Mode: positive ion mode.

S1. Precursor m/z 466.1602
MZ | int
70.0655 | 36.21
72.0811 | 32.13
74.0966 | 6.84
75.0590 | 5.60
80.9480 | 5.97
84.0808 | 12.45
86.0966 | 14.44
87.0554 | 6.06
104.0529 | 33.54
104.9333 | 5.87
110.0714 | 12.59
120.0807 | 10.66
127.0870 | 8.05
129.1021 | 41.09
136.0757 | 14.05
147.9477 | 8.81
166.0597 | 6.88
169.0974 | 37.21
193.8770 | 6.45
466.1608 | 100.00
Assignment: Small ions: 169.0974 C8H13N2O2+, 136.0757 C8H10NO+, 129.1021 C6H13N2O+, 127.0870 C6H11N2O+, 120.0807 C8H10N+, 110.0714 C5H8N3+, 87.0554 C3H7N2O+, 86.0966 C5H12N+, 84.0808 C5H10N+, 74.0966 C4H12N+, 72.0811 C4H10N+, 70.0655 C4H8N+. Commonly read as 136.0757 (tyrosine immonium), 120.0807 (phenylalanine immonium), 110.0714 (histidine immonium), though other structures fit. Ranked ion formulas (unconfirmed): C25H28N3O2S2+, score 0.08. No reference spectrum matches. Observed at 1.5 min.

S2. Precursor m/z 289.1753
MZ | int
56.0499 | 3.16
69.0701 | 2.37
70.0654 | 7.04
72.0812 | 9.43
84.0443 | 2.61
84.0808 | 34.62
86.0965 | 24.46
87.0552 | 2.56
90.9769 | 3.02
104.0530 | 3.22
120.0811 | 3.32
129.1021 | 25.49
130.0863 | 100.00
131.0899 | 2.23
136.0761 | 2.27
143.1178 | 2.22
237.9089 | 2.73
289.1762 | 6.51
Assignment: Ion C13H25N2O5+, likely [M+H]+ of C13H24N2O5; structure open. Likely class: Carboxylic acids and derivatives. Observed at 1.6 min.
Assigned peaks: m/z 289.1762 C13H25N2O5+ precursor | m/z 130.0863 C6H12NO2+ | m/z 129.1021 C6H13N2O+ | m/z 86.0965 C5H12N+ | m/z 84.0808 C5H10N+ | m/z 72.0812 C4H10N+ | m/z 70.0654 C4H8N+

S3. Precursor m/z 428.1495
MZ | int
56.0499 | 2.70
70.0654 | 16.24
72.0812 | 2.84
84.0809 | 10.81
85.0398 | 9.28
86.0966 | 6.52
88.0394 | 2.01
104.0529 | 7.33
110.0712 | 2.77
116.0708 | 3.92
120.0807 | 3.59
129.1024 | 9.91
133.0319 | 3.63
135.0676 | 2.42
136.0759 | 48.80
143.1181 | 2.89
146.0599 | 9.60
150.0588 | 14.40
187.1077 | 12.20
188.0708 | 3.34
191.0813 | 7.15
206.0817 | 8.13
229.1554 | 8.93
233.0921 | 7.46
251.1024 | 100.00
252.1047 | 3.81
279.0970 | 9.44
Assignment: Likely Asp-Tyr-Met, CSCCC(NC(=O)C(Cc1ccc(O)cc1)NC(=O)C(N)CC(=O)O)C(=O)O or a close isomer (C18H25N3O7S, [M+H]+). Likely class: Polypeptides. Observed at 1.7 min.
Assigned peaks: m/z 279.0970 C13H15N2O5+ | m/z 251.1024 C12H15N2O4+ | m/z 233.0921 C12H13N2O3+ | m/z 229.1554 C11H21N2O3+ | m/z 206.0817 C11H12NO3+ | m/z 191.0813 C10H11N2O2+ | m/z 187.1077 C8H15N2O3+ | m/z 150.0588 C5H12NO2S+ | m/z 146.0599 C9H8NO+ | m/z 136.0759 C8H10NO+ | m/z 129.1024 C6H13N2O+ | m/z 104.0529 C4H10NS+ | m/z 86.0966 C5H12N+ | m/z 85.0398 C3H5N2O+ | m/z 84.0809 C5H10N+ | m/z 70.0654 C4H8N+
Structure candidates for C18H25N3O7S [M+H]+, most likely first: Asp-Tyr-Met, CSCCC(NC(=O)C(Cc1ccc(O)cc1)NC(=O)C(N)CC(=O)O)C(=O)O: 70% | none of these: 30%

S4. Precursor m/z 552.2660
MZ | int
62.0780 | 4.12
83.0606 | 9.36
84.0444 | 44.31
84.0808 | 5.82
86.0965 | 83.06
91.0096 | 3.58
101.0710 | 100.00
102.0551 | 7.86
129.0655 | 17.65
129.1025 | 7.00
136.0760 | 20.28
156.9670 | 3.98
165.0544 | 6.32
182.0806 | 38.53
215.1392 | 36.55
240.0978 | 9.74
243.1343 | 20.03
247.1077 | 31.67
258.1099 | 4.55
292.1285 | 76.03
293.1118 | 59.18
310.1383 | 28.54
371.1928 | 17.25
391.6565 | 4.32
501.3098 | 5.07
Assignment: Ion C25H38N5O9+, likely [M+H]+ of C25H37N5O9; structure open. Likely class: Polypeptides. Observed at 1.8 min.
Assigned peaks: m/z 371.1928 C16H27N4O6+ | m/z 310.1383 C14H20N3O5+ | m/z 292.1285 C14H18N3O4+ | m/z 247.1077 C13H15N2O3+ | m/z 243.1343 C11H19N2O4+ | m/z 240.0978 C10H14N3O4+ | m/z 215.1392 C10H19N2O3+ | m/z 182.0806 C9H12NO3+ | m/z 165.0544 C9H9O3+ | m/z 136.0760 C8H10NO+ | m/z 129.1025 C6H13N2O+ | m/z 129.0655 C5H9N2O2+ | m/z 102.0551 C4H8NO2+ | m/z 101.0710 C4H9N2O+ | m/z 86.0965 C5H12N+ | m/z 84.0808 C5H10N+ | m/z 84.0444 C4H6NO+ | m/z 83.0606 C4H7N2+

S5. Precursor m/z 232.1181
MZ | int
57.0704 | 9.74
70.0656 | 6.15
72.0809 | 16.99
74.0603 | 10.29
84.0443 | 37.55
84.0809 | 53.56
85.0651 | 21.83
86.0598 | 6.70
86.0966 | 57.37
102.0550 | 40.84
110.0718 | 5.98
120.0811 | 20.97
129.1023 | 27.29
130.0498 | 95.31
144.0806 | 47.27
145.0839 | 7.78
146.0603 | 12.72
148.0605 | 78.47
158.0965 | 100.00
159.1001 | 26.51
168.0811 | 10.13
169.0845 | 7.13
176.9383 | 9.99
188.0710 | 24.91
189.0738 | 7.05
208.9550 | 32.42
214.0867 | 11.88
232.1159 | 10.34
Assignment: Ion C10H18NO5+, likely [M+H]+ of C10H17NO5; structure open. Likely class: Carboxylic acids and derivatives. Observed at 1.8 min.
Assigned peaks: m/z 232.1159 C10H18NO5+ precursor | m/z 148.0605 C5H10NO4+ (loss of C5H8O) | m/z 146.0603 C9H8NO+ (loss of CH10O4) | m/z 130.0498 C5H8NO3+ | m/z 120.0811 C8H10N+ | m/z 102.0550 C4H8NO2+ | m/z 86.0966 C5H12N+ | m/z 86.0598 C4H8NO+ | m/z 85.0651 C5H9O+ | m/z 84.0809 C5H10N+ | m/z 84.0443 C4H6NO+ | m/z 74.0603 C3H8NO+ | m/z 72.0809 C4H10N+ | m/z 70.0656 C4H8N+ | m/z 57.0704 C4H9+
Structure candidates for C10H17NO5 [M+H]+, most likely first: CC(C)CC(=O)NC(CCC(=O)O)C(=O)O: 21% | Glu-C5:0, CCCCC(=O)NC(CCC(=O)O)C(=O)O (in silico): 5% | none of these: 74%

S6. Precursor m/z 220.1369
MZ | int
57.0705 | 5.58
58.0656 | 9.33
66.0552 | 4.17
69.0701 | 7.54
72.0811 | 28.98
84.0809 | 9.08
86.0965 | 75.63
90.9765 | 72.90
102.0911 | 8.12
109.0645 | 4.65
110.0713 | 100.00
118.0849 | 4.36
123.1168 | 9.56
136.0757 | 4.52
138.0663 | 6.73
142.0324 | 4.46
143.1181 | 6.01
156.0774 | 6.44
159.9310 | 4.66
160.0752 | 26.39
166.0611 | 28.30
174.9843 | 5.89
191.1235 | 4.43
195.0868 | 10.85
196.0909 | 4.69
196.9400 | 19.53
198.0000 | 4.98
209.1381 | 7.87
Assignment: Small ions: 143.1181 C7H15N2O+, 86.0965 C5H12N+, 84.0809 C5H10N+, 72.0811 C4H10N+, 69.0701 C5H9+, 58.0656 C3H8N+, 57.0705 C4H9+. Commonly read as 86.0965 (leucine or isoleucine immonium), though other structures fit. No formula scored well. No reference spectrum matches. Observed at 1.9 min.

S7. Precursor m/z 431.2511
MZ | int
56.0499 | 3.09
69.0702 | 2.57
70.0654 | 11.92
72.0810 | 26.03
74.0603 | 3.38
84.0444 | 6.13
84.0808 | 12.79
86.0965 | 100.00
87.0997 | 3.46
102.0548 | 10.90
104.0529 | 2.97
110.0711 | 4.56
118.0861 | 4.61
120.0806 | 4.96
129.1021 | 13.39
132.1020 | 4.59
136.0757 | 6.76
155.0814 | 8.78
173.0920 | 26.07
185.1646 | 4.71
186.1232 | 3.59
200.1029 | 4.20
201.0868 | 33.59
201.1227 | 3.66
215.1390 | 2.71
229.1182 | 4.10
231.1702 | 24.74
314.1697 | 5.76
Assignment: Tentatively CCC(C)C(N)C(=O)NC(C)C(=O)NC(C(=O)NC(CCC(=O)O)C(=O)O)C(C)C or a related isomer (C19H34N4O7, [M+H]+). Observed at 2.2 min.
Assigned peaks: m/z 314.1697 C14H24N3O5+ | m/z 231.1702 C11H23N2O3+ | m/z 229.1182 C10H17N2O4+ | m/z 201.0868 C8H13N2O4+ | m/z 200.1029 C8H14N3O3+ | m/z 185.1646 C10H21N2O+ | m/z 173.0920 C7H13N2O3+ | m/z 155.0814 C7H11N2O2+ | m/z 136.0757 C8H10NO+ | m/z 132.1020 C6H14NO2+ | m/z 129.1021 C6H13N2O+ | m/z 120.0806 C8H10N+ | m/z 118.0861 C5H12NO2+ | m/z 110.0711 C5H8N3+ | m/z 102.0548 C4H8NO2+ | m/z 86.0965 C5H12N+ | m/z 84.0808 C5H10N+ | m/z 84.0444 C4H6NO+ | m/z 72.0810 C4H10N+ | m/z 70.0654 C4H8N+

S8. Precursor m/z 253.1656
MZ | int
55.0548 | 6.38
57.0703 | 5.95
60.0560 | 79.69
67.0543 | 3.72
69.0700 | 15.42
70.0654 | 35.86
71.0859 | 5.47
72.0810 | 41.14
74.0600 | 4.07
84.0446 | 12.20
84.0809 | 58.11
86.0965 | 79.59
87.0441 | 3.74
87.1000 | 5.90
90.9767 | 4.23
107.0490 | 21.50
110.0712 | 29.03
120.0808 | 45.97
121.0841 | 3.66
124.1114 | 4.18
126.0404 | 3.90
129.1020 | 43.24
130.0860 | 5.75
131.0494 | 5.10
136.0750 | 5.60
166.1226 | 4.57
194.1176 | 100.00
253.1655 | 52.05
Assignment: Ion formula probably C12H21N4O2+. Observed at 2.2 min.
Assigned peaks: m/z 253.1655 C12H21N4O2+ precursor | m/z 194.1176 C11H16NO2+ (loss of CH5N3) | m/z 166.1226 C10H16NO+ (loss of C2H5N3O) | m/z 136.0750 C8H10NO+ | m/z 131.0494 C9H7O+ | m/z 130.0860 C6H12NO2+ | m/z 129.1020 C6H13N2O+ | m/z 124.1114 C8H14N+ | m/z 120.0808 C8H10N+ | m/z 110.0712 C5H8N3+ | m/z 107.0490 C7H7O+ | m/z 86.0965 C5H12N+ | m/z 84.0809 C5H10N+ | m/z 84.0446 C4H6NO+ | m/z 74.0600 C3H8NO+ | m/z 72.0810 C4H10N+ | m/z 71.0859 C5H11+ | m/z 70.0654 C4H8N+ | m/z 69.0700 C5H9+ | m/z 57.0703 C4H9+ | m/z 55.0548 C4H7+

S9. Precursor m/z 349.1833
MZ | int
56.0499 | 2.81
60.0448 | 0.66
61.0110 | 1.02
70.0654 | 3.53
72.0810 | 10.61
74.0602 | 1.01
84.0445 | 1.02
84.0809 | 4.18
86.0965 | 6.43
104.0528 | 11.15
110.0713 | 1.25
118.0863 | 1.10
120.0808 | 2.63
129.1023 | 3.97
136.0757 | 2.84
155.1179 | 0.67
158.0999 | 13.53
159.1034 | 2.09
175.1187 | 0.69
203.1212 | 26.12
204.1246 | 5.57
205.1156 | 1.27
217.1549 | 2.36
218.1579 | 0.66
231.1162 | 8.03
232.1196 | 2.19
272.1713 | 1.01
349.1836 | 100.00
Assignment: Small ions: 136.0757 C8H10NO+, 129.1023 C6H13N2O+, 120.0808 C8H10N+, 86.0965 C5H12N+, 84.0809 C5H10N+, 72.0810 C4H10N+, 70.0654 C4H8N+, 56.0499 C3H6N+. Commonly read as 86.0965 (leucine or isoleucine immonium), 84.0809 (lysine or pipecolate immonium), though other structures fit. No formula scored well. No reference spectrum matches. Observed at 2.3 min.

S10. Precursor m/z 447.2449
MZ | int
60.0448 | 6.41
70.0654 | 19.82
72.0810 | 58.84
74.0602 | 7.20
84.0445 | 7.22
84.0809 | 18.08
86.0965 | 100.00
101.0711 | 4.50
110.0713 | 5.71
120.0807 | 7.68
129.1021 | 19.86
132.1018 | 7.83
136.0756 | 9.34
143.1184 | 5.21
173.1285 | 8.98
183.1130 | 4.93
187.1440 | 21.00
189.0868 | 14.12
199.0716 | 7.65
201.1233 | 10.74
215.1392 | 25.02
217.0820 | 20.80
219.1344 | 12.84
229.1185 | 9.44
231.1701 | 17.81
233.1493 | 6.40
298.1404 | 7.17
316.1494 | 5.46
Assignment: Ion C19H35N4O8+, likely [M+H]+ of C19H34N4O8; structure open. Observed at 2.3 min.
Assigned peaks: m/z 316.1494 C13H22N3O6+ | m/z 298.1404 C13H20N3O5+ | m/z 233.1493 C10H21N2O4+ | m/z 231.1701 C11H23N2O3+ | m/z 229.1185 C10H17N2O4+ | m/z 219.1344 C9H19N2O4+ | m/z 217.0820 C8H13N2O5+ | m/z 215.1392 C10H19N2O3+ | m/z 201.1233 C9H17N2O3+ | m/z 199.0716 C8H11N2O4+ | m/z 189.0868 C7H13N2O4+ | m/z 187.1440 C9H19N2O2+ | m/z 183.1130 C9H15N2O2+ | m/z 173.1285 C8H17N2O2+ | m/z 143.1184 C7H15N2O+ | m/z 136.0756 C8H10NO+ | m/z 132.1018 C6H14NO2+ | m/z 129.1021 C6H13N2O+ | m/z 120.0807 C8H10N+ | m/z 110.0713 C5H8N3+ | m/z 101.0711 C4H9N2O+ | m/z 86.0965 C5H12N+ | m/z 84.0809 C5H10N+ | m/z 84.0445 C4H6NO+ | m/z 74.0602 C3H8NO+ | m/z 72.0810 C4H10N+ | m/z 70.0654 C4H8N+ | m/z 60.0448 C2H6NO+

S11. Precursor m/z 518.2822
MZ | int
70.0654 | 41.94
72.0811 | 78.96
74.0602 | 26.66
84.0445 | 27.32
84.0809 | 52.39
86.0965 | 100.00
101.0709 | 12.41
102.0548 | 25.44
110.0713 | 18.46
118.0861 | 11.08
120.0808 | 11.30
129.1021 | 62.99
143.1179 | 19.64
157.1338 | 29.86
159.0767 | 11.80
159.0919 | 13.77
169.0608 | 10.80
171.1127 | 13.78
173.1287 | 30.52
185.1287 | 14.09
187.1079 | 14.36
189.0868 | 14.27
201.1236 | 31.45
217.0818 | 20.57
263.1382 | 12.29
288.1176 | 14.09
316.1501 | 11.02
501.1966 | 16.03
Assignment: Ion formula probably C22H40N5O9+. This spectrum alone may not be enough to confirm it. Observed at 2.3 min.
Assigned peaks: m/z 316.1501 C13H22N3O6+ | m/z 288.1176 C11H18N3O6+ | m/z 263.1382 C14H19N2O3+ | m/z 217.0818 C8H13N2O5+ | m/z 201.1236 C9H17N2O3+ | m/z 189.0868 C7H13N2O4+ | m/z 187.1079 C8H15N2O3+ | m/z 185.1287 C9H17N2O2+ | m/z 173.1287 C8H17N2O2+ | m/z 171.1127 C8H15N2O2+ | m/z 169.0608 C7H9N2O3+ | m/z 159.0919 C10H11N2+ | m/z 159.0767 C6H11N2O3+ | m/z 157.1338 C8H17N2O+ | m/z 143.1179 C7H15N2O+ | m/z 129.1021 C6H13N2O+ | m/z 120.0808 C8H10N+ | m/z 118.0861 C5H12NO2+ | m/z 110.0713 C5H8N3+ | m/z 102.0548 C4H8NO2+ | m/z 101.0709 C4H9N2O+ | m/z 86.0965 C5H12N+ | m/z 84.0809 C5H10N+ | m/z 84.0445 C4H6NO+ | m/z 74.0602 C3H8NO+ | m/z 72.0811 C4H10N+ | m/z 70.0654 C4H8N+

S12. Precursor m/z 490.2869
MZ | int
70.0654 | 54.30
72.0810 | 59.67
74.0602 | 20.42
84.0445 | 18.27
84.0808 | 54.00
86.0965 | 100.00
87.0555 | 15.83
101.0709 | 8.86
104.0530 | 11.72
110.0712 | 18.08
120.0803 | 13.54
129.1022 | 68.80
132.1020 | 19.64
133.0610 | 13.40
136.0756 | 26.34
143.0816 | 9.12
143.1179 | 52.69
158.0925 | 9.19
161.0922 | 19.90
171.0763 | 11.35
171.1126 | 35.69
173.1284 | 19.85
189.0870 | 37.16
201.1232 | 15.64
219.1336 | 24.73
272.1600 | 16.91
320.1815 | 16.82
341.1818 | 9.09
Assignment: Ion formula probably C21H40N5O8+. Observed at 2.3 min.
Assigned peaks: m/z 341.1818 C15H25N4O5+ | m/z 320.1815 C13H26N3O6+ | m/z 272.1600 C12H22N3O4+ | m/z 219.1336 C9H19N2O4+ | m/z 201.1232 C9H17N2O3+ | m/z 189.0870 C7H13N2O4+ | m/z 173.1284 C8H17N2O2+ | m/z 171.1126 C8H15N2O2+ | m/z 171.0763 C7H11N2O3+ | m/z 161.0922 C6H13N2O3+ | m/z 158.0925 C6H12N3O2+ | m/z 143.1179 C7H15N2O+ | m/z 143.0816 C6H11N2O2+ | m/z 136.0756 C8H10NO+ | m/z 133.0610 C4H9N2O3+ | m/z 132.1020 C6H14NO2+ | m/z 129.1022 C6H13N2O+ | m/z 120.0803 C8H10N+ | m/z 110.0712 C5H8N3+ | m/z 101.0709 C4H9N2O+ | m/z 87.0555 C3H7N2O+ | m/z 86.0965 C5H12N+ | m/z 84.0808 C5H10N+ | m/z 84.0445 C4H6NO+ | m/z 74.0602 C3H8NO+ | m/z 72.0810 C4H10N+ | m/z 70.0654 C4H8N+

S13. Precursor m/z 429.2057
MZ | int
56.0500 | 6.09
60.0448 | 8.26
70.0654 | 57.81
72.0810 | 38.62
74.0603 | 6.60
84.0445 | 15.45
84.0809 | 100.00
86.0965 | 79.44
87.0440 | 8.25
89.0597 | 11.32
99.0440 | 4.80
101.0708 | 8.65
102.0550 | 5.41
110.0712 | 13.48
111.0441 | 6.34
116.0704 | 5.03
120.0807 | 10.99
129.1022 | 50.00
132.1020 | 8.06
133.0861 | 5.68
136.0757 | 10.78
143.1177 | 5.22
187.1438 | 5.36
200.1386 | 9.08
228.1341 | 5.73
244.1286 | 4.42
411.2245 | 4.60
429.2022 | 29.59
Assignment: Small ions: 136.0757 C8H10NO+, 133.0861 C6H13O3+, 132.1020 C6H14NO2+, 129.1022 C6H13N2O+, 120.0807 C8H10N+, 116.0704 C5H10NO2+, 111.0441 C6H7O2+, 110.0712 C5H8N3+, 102.0550 C4H8NO2+, 101.0708 C4H9N2O+, 89.0597 C4H9O2+, 87.0440 C4H7O2+, 86.0965 C5H12N+, 84.0809 C5H10N+, 84.0445 C4H6NO+, 74.0603 C3H8NO+, 72.0810 C4H10N+, 70.0654 C4H8N+, 60.0448 C2H6NO+, 56.0500 C3H6N+. Commonly read as 86.0965 (leucine or isoleucine immonium), 84.0809 (lysine or pipecolate immonium), 84.0445 (glutamate or glutamine fragment), though other structures fit. No formula scored well. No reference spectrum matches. Observed at 2.4 min.

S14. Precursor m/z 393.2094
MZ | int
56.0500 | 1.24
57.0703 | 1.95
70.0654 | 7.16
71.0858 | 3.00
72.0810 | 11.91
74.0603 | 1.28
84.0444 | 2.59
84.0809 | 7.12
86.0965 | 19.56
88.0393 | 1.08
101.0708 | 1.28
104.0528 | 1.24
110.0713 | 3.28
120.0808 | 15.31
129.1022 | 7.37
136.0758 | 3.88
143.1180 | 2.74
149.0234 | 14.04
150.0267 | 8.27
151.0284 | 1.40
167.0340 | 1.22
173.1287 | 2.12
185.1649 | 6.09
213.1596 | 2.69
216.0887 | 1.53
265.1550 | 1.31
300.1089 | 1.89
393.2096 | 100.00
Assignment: Small ions: 173.1287 C8H17N2O2+, 143.1180 C7H15N2O+, 136.0758 C8H10NO+, 129.1022 C6H13N2O+, 120.0808 C8H10N+, 110.0713 C5H8N3+, 101.0708 C4H9N2O+, 88.0393 C3H6NO2+, 86.0965 C5H12N+, 84.0809 C5H10N+, 84.0444 C4H6NO+, 74.0603 C3H8NO+, 72.0810 C4H10N+, 71.0858 C5H11+, 70.0654 C4H8N+, 57.0703 C4H9+, 56.0500 C3H6N+. Commonly read as 136.0758 (tyrosine immonium), 120.0808 (phenylalanine immonium), 110.0713 (histidine immonium), though other structures fit. No formula scored well. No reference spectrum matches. Observed at 2.5 min.

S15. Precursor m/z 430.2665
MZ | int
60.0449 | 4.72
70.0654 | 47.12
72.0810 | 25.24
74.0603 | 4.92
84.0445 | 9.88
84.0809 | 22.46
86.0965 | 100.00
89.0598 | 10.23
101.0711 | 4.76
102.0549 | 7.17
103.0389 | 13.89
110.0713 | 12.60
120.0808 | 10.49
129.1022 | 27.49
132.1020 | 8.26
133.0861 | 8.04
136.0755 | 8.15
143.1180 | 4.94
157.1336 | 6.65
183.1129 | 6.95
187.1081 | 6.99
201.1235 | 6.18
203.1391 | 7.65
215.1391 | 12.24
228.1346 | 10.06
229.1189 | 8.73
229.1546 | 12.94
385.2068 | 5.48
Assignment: Ion formula probably C18H40NO10+. This scan alone may not settle the call. Observed at 2.5 min.
Assigned peaks: m/z 385.2068 C16H33O10+ (loss of C2H7N) | m/z 133.0861 C6H13O3+ | m/z 103.0389 C4H7O3+ | m/z 89.0598 C4H9O2+

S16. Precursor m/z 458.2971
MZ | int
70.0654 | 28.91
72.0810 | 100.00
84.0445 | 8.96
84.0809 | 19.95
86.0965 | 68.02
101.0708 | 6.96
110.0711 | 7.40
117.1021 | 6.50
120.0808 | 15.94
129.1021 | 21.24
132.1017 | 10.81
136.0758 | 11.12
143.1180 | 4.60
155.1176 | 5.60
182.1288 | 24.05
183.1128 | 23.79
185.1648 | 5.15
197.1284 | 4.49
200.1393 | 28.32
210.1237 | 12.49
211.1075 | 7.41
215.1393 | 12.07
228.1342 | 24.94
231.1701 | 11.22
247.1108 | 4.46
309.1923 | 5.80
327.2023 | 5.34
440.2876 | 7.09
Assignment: Ion C21H40N5O6+, likely [M+H]+ of C21H39N5O6; structure open. Observed at 2.7 min.
Assigned peaks: m/z 440.2876 C21H38N5O5+ (loss of H2O) | m/z 327.2023 C15H27N4O4+ | m/z 309.1923 C15H25N4O3+ | m/z 247.1108 C18H15O+ | m/z 231.1701 C11H23N2O3+ | m/z 228.1342 C10H18N3O3+ | m/z 215.1393 C10H19N2O3+ | m/z 211.1075 C10H15N2O3+ | m/z 210.1237 C10H16N3O2+ | m/z 200.1393 C9H18N3O2+ | m/z 197.1284 C10H17N2O2+ | m/z 185.1648 C10H21N2O+ | m/z 183.1128 C9H15N2O2+ | m/z 182.1288 C9H16N3O+ | m/z 155.1176 C8H15N2O+ | m/z 143.1180 C7H15N2O+ | m/z 136.0758 C8H10NO+ | m/z 132.1017 C6H14NO2+ | m/z 129.1021 C6H13N2O+ | m/z 120.0808 C8H10N+ | m/z 117.1021 C5H13N2O+ | m/z 110.0711 C5H8N3+ | m/z 101.0708 C4H9N2O+ | m/z 86.0965 C5H12N+ | m/z 84.0809 C5H10N+ | m/z 84.0445 C4H6NO+ | m/z 72.0810 C4H10N+ | m/z 70.0654 C4H8N+

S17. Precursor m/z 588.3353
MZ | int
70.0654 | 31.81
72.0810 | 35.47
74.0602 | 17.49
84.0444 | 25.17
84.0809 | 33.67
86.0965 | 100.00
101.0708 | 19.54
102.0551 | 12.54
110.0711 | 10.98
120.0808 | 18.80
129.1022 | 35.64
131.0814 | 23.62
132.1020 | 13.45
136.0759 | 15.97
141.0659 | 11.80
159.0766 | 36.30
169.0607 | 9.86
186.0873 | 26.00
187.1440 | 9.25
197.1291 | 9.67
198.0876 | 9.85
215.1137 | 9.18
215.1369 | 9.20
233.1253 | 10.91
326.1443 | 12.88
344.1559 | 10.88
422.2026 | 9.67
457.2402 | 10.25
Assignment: Small ions: 169.0607 C7H9N2O3+, 159.0766 C6H11N2O3+, 141.0659 C6H9N2O2+, 136.0759 C8H10NO+, 132.1020 C6H14NO2+, 131.0814 C5H11N2O2+, 129.1022 C6H13N2O+, 120.0808 C8H10N+, 110.0711 C5H8N3+, 102.0551 C4H8NO2+, 101.0708 C4H9N2O+, 86.0965 C5H12N+, 84.0809 C5H10N+, 84.0444 C4H6NO+, 74.0602 C3H8NO+, 72.0810 C4H10N+, 70.0654 C4H8N+. Commonly read as 136.0759 (tyrosine immonium), 120.0808 (phenylalanine immonium), 86.0965 (leucine or isoleucine immonium), though other structures fit. No formula scored well. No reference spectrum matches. Observed at 2.8 min.

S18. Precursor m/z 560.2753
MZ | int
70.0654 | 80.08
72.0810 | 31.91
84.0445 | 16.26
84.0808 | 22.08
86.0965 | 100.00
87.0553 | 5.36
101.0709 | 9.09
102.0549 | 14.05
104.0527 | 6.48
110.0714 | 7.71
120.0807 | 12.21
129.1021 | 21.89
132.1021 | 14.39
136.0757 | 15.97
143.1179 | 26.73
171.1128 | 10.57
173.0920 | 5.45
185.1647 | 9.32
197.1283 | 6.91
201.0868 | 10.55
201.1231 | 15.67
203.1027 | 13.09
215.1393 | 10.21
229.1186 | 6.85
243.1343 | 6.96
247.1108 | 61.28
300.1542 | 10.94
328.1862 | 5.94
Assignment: Ion C24H42N5O8S+, likely [M+H]+ of C24H41N5O8S; structure open. Observed at 2.8 min.
Assigned peaks: m/z 328.1862 C15H26N3O5+ | m/z 243.1343 C11H19N2O4+ | m/z 229.1186 C10H17N2O4+ | m/z 215.1393 C10H19N2O3+ | m/z 203.1027 C8H15N2O4+ | m/z 201.1231 C9H17N2O3+ | m/z 201.0868 C8H13N2O4+ | m/z 197.1283 C10H17N2O2+ | m/z 185.1647 C10H21N2O+ | m/z 173.0920 C7H13N2O3+ | m/z 171.1128 C8H15N2O2+ | m/z 143.1179 C7H15N2O+ | m/z 136.0757 C8H10NO+ | m/z 132.1021 C6H14NO2+ | m/z 129.1021 C6H13N2O+ | m/z 120.0807 C8H10N+ | m/z 110.0714 C5H8N3+ | m/z 104.0527 C4H10NS+ | m/z 102.0549 C4H8NO2+ | m/z 101.0709 C4H9N2O+ | m/z 87.0553 C3H7N2O+ | m/z 86.0965 C5H12N+ | m/z 84.0808 C5H10N+ | m/z 84.0445 C4H6NO+ | m/z 72.0810 C4H10N+ | m/z 70.0654 C4H8N+

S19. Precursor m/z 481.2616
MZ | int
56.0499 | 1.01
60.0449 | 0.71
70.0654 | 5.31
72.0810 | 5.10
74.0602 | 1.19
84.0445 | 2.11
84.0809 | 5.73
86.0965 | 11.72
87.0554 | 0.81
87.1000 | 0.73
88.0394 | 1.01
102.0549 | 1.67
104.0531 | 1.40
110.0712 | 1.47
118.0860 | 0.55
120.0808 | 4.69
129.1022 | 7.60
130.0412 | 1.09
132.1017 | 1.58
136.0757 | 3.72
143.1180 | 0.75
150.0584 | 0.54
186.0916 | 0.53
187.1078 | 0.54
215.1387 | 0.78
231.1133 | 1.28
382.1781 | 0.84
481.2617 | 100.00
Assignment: Small ions: 143.1180 C7H15N2O+, 136.0757 C8H10NO+, 129.1022 C6H13N2O+, 120.0808 C8H10N+, 110.0712 C5H8N3+, 102.0549 C4H8NO2+, 88.0394 C3H6NO2+, 87.0554 C3H7N2O+, 86.0965 C5H12N+, 84.0809 C5H10N+, 84.0445 C4H6NO+, 74.0602 C3H8NO+, 72.0810 C4H10N+, 70.0654 C4H8N+, 60.0449 C2H6NO+, 56.0499 C3H6N+. Commonly read as 136.0757 (tyrosine immonium), 120.0808 (phenylalanine immonium), 86.0965 (leucine or isoleucine immonium), though other structures fit. No formula scored well. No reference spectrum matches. Observed at 2.8 min.

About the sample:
Organism: Homo sapiens
MS platform: Q Exactive
This injection: treatment: stored in buffer; material: stool; method: C18 RP UHPLC positive, Q Exactive
Title: Neurogerm Core buffer-stored samples.
